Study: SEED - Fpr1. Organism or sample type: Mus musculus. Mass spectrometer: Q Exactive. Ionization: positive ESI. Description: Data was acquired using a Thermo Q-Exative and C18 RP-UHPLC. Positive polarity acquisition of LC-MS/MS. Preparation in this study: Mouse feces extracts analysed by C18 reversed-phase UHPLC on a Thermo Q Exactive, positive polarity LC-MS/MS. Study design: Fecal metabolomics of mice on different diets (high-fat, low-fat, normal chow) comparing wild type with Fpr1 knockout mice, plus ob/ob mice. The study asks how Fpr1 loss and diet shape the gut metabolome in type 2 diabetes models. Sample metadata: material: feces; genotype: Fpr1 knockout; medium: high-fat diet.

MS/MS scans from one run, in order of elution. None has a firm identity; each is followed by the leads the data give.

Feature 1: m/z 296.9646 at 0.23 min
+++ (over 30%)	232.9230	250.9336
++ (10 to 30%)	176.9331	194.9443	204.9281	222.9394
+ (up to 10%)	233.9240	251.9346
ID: Reads as inorganic or metal-containing ion. Estimated probability 0.80.

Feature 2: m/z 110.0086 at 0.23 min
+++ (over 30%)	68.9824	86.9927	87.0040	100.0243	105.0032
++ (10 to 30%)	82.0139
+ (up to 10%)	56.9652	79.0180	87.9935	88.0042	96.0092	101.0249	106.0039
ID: Probably not a sample metabolite as such: magnesium adduct ion, MgC3H4NO2+. Estimated probability 0.88.

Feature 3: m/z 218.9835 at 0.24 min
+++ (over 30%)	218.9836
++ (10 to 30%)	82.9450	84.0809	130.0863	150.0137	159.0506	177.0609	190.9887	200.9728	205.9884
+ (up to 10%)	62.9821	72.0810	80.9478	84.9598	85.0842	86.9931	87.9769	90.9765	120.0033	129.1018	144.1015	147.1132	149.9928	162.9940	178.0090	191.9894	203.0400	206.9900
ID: Best ion formula, uncertain: C7H4N2NaO3S+. This spectrum alone may not be enough to confirm it.

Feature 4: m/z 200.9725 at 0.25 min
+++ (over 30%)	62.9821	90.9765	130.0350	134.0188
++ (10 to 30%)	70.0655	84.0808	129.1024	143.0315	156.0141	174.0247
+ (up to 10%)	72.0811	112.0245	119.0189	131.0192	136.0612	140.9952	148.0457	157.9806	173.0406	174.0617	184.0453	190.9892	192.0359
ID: Probably not a sample metabolite as such: iron adduct ion, FeC5H7NO4+. A better scan would help confirm this. Estimated probability 0.95.

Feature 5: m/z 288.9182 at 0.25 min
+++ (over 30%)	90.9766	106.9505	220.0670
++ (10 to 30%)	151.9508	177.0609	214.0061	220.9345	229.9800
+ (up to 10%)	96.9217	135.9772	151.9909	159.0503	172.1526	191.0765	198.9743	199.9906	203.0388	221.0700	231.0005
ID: Reads as inorganic or metal-containing ion. Estimated probability 0.80.

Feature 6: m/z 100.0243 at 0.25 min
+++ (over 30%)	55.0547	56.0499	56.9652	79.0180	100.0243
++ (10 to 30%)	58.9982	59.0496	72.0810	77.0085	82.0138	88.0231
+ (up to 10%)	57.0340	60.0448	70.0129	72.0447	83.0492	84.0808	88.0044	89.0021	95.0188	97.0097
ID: Mass differences fit H2O to 82.0138.

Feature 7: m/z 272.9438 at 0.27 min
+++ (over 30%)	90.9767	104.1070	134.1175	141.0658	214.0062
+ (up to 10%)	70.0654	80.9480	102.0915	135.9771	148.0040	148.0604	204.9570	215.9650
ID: Reads as inorganic or metal-containing ion. A better scan would help confirm this. Estimated probability 0.78.

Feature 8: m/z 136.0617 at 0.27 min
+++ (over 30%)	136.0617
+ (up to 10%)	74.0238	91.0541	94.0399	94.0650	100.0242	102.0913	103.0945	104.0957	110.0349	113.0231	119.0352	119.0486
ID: Composition C5H6N5+; not identified further.

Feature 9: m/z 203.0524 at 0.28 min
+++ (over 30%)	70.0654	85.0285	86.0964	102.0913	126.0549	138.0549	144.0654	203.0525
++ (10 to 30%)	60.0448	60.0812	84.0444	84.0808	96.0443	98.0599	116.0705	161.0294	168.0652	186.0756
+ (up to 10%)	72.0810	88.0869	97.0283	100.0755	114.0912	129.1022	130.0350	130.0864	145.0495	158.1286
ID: By mass alone: 84.0444 C4H6NO+, 60.0448 C2H6NO+.

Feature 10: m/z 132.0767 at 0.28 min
+++ (over 30%)	86.0965	90.0549 [C3H8NO2+ (loss of CH2N2)]	132.0767 [C4H10N3O2+ (precursor)]
ID: Likely Creatine, CN(CC(=O)O)C(=N)N (C4H9N3O2, [M+H]+). Likely class: Carboxylic acids and derivatives. Estimated probability 0.89.
Structure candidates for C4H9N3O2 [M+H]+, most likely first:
0.89 Creatine, CN(CC(=O)O)C(=N)N
0.11 other

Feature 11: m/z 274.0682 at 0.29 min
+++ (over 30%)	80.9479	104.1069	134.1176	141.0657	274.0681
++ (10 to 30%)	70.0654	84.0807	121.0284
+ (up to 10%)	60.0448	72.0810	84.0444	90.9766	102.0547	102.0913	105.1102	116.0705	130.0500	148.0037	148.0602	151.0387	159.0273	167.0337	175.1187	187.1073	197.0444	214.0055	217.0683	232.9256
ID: By mass alone: 141.0657 C6H9N2O2+, 134.1176 C6H16NO2+, 130.0500 C5H8NO3+, 116.0705 C5H10NO2+, 104.1069 C5H14NO+, 102.0547 C4H8NO2+, 84.0807 C5H10N+, 84.0444 C4H6NO+, 72.0810 C4H10N+, 70.0654 C4H8N+, 60.0448 C2H6NO+.

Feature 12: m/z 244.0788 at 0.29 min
+++ (over 30%)	104.1069 [C5H14NO+ (loss of C3HNaO5)]	244.0790 [C8H15NNaO6+ (precursor)]
++ (10 to 30%)	226.0686 [C8H13NNaO5+ (loss of H2O)]
+ (up to 10%)	70.0654 [C4H8N+ (loss of C4H7NaO6)]	100.0757 [C5H10NO+ (loss of C3H5NaO5)]	105.1102	112.0505	114.0913 [C6H12NO+ (loss of C2H3NaO5)]
ID: Ion C8H15NNaO6+, likely [M+Na]+ of C8H15NO6; structure open. Estimated probability 0.86.
Structure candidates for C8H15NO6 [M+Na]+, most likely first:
0.30 CN(C=O)C1C(O)OC(CO)C(O)C1O
0.08 N-acetylglucosamine, CC(=O)NC1C(O)OC(CO)C(O)C1O
0.06 N-Acetyl-D-Mannosamine, CC(=O)NC(C=O)C(O)C(O)C(O)CO
0.56 other

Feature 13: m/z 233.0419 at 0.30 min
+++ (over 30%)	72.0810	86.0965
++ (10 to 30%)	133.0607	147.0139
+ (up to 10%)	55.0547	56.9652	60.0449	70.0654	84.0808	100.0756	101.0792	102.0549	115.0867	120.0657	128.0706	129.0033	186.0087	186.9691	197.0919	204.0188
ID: By mass alone: 102.0549 C4H8NO2+, 84.0808 C5H10N+, 72.0810 C4H10N+, 70.0654 C4H8N+, 60.0449 C2H6NO+.

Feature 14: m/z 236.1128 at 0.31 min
+++ (over 30%)	84.0444 [C4H6NO+ (loss of C5H12O5)]	126.0549 [C6H8NO2+ (loss of C3H10O4)]	138.0549 [C7H8NO2+ (loss of C2H10O4)]	144.0655 [C6H10NO3+ (loss of C3H8O3)]
++ (10 to 30%)	60.0448 [C2H6NO+ (loss of C7H12O5)]	168.0654 [C8H10NO3+ (loss of CH8O3)]	186.0760 [C8H12NO4+ (loss of CH6O2)]	204.0866 [C8H14NO5+ (loss of CH4O)]
+ (up to 10%)	96.0443 [C5H6NO+ (loss of C4H12O5)]	97.0284 [C5H5O2+ (loss of C4H13NO4)]	98.0599 [C5H8NO+ (loss of C4H10O5)]	127.0584
ID: Likely Methyl 2-acetamido-2-deoxy-glucopyranoside, COC1OC(CO)C(O)C(O)C1NC(C)=O or a close isomer (C9H17NO6, [M+H]+). Likely class: Organooxygen compounds. Estimated probability 0.76.

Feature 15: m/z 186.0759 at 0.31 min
+++ (over 30%)	112.9998	138.0549 [C7H8NO2+ (loss of CH4O2)]
++ (10 to 30%)	70.0654 [C4H8N+ (loss of C4H4O4)]	96.0443 [C5H6NO+ (loss of C3H6O3)]	98.0600 [C5H8NO+ (loss of C3H4O3)]	126.0549 [C6H8NO2+ (loss of C2H4O2)]	144.0655 [C6H10NO3+ (loss of C2H2O)]
+ (up to 10%)	60.0448 [C2H6NO+ (loss of C6H6O3)]	84.0444 [C4H6NO+ (loss of C4H6O3)]	84.9597	97.0284 [C5H5O2+ (loss of C3H7NO2)]	186.0757 [C8H12NO4+ (precursor)]
ID: Composition C8H12NO4+; not identified further. Possibly formed in the source. Estimated probability 1.00.
